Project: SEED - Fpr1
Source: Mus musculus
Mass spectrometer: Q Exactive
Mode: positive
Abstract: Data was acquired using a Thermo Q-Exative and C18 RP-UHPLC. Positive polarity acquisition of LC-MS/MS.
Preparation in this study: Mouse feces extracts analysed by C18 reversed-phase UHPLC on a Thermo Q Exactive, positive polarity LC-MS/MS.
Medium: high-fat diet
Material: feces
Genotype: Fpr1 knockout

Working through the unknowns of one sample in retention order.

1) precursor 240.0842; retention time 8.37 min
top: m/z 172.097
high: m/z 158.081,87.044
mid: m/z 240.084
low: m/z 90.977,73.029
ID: Likely formula C9H15NO5 ([M+Na]+, ion C9H15NNaO5+). This ion alone may not settle the call.
Assigned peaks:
  73.029: C3H5O2+
  87.044: C4H7O2+
  158.081: C7H12NO3+ loss of C2H3NaO2
  172.097: C8H14NO3+ loss of CHNaO2
  240.084: precursor

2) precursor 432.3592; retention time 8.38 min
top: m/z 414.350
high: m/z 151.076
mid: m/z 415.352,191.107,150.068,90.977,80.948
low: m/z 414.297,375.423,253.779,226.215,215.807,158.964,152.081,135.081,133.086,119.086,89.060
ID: Neutral losses: H2O to 414.350. Tentative formulas, best first: C26H46N3O2+, score 0.72. The first would be C26H45N3O2 as [M+H]+. Assuming C26H46N3O2+: fragments: 414.350 C26H44N3O+, 191.107 C12H15O2+, 151.076 C9H11O2+, 135.081 C9H11O+, 119.086 C9H11+.

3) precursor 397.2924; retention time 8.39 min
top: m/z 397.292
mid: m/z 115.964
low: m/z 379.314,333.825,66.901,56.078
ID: Ion formula probably C21H42NaO5+. This ion alone may not settle the call.
